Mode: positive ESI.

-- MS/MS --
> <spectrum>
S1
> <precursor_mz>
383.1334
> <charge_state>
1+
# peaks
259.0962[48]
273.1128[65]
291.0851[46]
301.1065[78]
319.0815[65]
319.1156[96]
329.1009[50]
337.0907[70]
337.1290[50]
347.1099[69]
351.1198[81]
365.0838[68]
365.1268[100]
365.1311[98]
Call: C18H23O9+; most likely C18H22O9 as [M+H]+. No structure assigned. tR 8.4 min.
Fragment ions: 337.1290: C17H21O7+ (CH2O2 lost); 319.0815: C16H15O7+ (C2H8O2 lost); 301.1065: C17H17O5+ (CH6O4 lost); 273.1128: C16H17O4+ (C2H6O5 lost); 259.0962: C15H15O4+ (C3H8O5 lost)

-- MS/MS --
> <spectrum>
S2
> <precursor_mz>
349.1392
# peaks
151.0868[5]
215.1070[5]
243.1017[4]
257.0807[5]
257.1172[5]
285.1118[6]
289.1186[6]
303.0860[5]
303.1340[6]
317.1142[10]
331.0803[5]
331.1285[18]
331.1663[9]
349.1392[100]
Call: Tentative composition C17H21N2O6+. tR 8.4 min.
Fragment ions: 349.1392: precursor; 331.1285: C17H19N2O5+ (H2O lost); 317.1142: C16H17N2O5+ (CH4O lost); 303.1340: C16H19N2O4+ (CH2O2 lost); 303.0860: C16H15O6+ (CH6N2 lost); 289.1186: C15H17N2O4+ (C2H4O2 lost); 257.1172: C16H17O3+ (CH4N2O3 lost); 257.0807: C15H13O4+ (C2H8N2O2 lost); 243.1017: C15H15O3+ (C2H6N2O3 lost); 215.1070: C14H15O2+ (C3H6N2O4 lost); 151.0868: C8H11N2O+ (C9H10O5 lost)

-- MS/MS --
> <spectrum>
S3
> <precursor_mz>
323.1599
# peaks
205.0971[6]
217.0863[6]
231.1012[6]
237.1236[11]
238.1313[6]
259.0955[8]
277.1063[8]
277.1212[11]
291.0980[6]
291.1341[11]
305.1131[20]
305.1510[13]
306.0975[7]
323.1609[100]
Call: Mass differences fit CH4O to 291.1341. tR 8.4 min.

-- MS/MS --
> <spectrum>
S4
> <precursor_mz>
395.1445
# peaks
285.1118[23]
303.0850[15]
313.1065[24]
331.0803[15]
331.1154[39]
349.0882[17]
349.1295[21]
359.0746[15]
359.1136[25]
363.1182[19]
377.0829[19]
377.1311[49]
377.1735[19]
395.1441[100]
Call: Likely metal adduct ion. tR 8.4 min.

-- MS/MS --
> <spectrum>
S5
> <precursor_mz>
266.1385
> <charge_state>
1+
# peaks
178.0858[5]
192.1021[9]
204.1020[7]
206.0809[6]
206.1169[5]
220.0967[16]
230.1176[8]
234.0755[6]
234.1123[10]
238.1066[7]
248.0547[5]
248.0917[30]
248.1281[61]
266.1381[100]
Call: Likely calcium adduct ion: CaC11H25NO2Na+. tR 8.4 min.

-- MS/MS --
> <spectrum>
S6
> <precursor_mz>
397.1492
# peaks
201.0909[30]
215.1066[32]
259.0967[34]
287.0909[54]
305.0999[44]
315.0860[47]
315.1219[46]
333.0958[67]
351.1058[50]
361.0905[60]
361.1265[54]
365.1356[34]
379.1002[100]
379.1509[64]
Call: C19H25O9+; most likely C19H24O9 as [M+H]+. No structure assigned. tR 8.4 min.
Fragment ions: 315.0860: C17H15O6+ (C2H10O3 lost); 287.0909: C16H15O5+ (C3H10O4 lost); 259.0967: C15H15O4+ (C4H10O5 lost); 215.1066: C14H15O2+ (C5H10O7 lost); 201.0909: C13H13O2+ (C6H12O7 lost)

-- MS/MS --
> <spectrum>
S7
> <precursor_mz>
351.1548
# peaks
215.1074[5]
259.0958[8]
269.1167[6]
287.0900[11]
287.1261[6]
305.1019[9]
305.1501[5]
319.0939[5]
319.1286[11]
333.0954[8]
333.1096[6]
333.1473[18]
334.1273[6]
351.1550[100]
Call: The ion is C17H23N2O6+. This scan alone may not settle the call. tR 8.4 min.
Fragment ions: 351.1550: precursor; 319.1286: C16H19N2O5+ (CH4O lost); 305.1501: C16H21N2O4+ (CH2O2 lost); 305.1019: C16H17O6+ (CH6N2 lost); 259.0958: C15H15O4+ (C2H8N2O2 lost); 215.1074: C14H15O2+ (C3H8N2O4 lost)

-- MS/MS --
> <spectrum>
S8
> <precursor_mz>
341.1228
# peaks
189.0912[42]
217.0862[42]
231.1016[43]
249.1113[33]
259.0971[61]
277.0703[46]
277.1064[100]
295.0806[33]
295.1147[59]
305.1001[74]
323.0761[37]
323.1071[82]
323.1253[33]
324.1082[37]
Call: C16H21O8+; most likely C16H20O8 as [M+H]+. No structure assigned. tR 8.4 min.
Fragment ions: 295.0806: C14H15O7+ (C2H6O lost); 277.1064: C15H17O5+ (CH2O2 + H2O lost); 277.0703: C14H13O6+ (C2H8O2 lost); 259.0971: C15H15O4+ (CH6O4 lost); 249.1113: C14H17O4+ (C2H4O4 lost); 231.1016: C14H15O3+ (C2H6O5 lost); 217.0862: C13H13O3+ (C3H8O5 lost); 189.0912: C12H13O2+ (C4H8O6 lost)

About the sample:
Source given for the study: environmental samples
Extract: PPL solid-phase extraction
Method: laboratory 24
Material: algae extract 5% in marine DOM
Title: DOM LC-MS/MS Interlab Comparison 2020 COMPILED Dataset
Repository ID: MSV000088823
